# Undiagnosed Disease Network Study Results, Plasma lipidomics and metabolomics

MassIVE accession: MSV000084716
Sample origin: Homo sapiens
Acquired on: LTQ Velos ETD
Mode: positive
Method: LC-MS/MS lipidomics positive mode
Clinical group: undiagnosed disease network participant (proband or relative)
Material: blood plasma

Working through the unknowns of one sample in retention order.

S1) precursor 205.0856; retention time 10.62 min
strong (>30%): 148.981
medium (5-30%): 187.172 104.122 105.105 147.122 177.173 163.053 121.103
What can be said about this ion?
Best ion formula, uncertain: C12H13O3+. A better scan would help confirm this. Some main peaks are unassigned, so the spectrum may be mixed.

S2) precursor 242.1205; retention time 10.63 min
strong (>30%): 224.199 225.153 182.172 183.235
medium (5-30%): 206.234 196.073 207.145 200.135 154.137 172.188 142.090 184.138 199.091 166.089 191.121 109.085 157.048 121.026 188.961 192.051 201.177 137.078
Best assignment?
Best ion formula, uncertain: C12H20NO2S+. A better scan would help confirm this. Some main peaks are unassigned, so the spectrum may be mixed.

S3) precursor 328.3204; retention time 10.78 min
strong (>30%): 328.321 [C20H42NO2+ (precursor)] 311.294 [C20H39O2+ (loss of NH3)]
medium (5-30%): 310.310 [C20H40NO+ (loss of H2O)] 95.085 [C7H11+] 109.101 [C8H13+] 267.268 [C18H35O+ (loss of C2H7NO)] 215.071 97.101 [C7H13+] 123.117 [C9H15+]
weak (<5%): 111.117 [C8H15+] 226.885
What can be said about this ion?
Likely NAE 18:0, CCCCCCCCCCCCCCCCCC(=O)NCCO or a close isomer (C20H41NO2, [M+H]+). (p = 0.70).
Structure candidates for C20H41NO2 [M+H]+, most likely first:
NAE 18:0, CCCCCCCCCCCCCCCCCC(=O)NCCO (0.70)
none of these (0.30)

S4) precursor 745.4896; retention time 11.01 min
strong (>30%): 219.060 [C7H11N2O6+]
medium (5-30%): 728.360 727.330 203.035 672.274
weak (<5%): 685.302 661.120
Which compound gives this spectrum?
Best ion formula, uncertain: C44H65N4O6+. Another ion of the same compound would help confirm this. (p = 0.72)

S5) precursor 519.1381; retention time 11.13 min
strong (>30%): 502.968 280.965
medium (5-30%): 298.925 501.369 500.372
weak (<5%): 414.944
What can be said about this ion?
Reads as siloxane background ion. A better scan would help confirm this. (p = 0.93)

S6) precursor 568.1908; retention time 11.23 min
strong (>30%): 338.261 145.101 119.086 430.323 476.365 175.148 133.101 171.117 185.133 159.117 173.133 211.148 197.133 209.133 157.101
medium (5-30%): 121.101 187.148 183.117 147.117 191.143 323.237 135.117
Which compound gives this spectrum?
Reads as siloxane background ion. A better scan would help confirm this. (p = 0.93)

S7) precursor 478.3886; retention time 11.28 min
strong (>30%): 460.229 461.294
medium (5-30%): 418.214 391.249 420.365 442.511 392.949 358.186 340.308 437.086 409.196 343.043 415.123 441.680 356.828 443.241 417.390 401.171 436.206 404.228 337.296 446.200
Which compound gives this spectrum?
Best ion formula, uncertain: C29H52NO4+. Some main peaks are unassigned, so the spectrum may be mixed.

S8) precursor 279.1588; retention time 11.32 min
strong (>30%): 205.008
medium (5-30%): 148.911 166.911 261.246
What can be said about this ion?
The ion is C16H23O4+. A better scan would help confirm this. Some main peaks are unassigned, so the spectrum may be mixed.
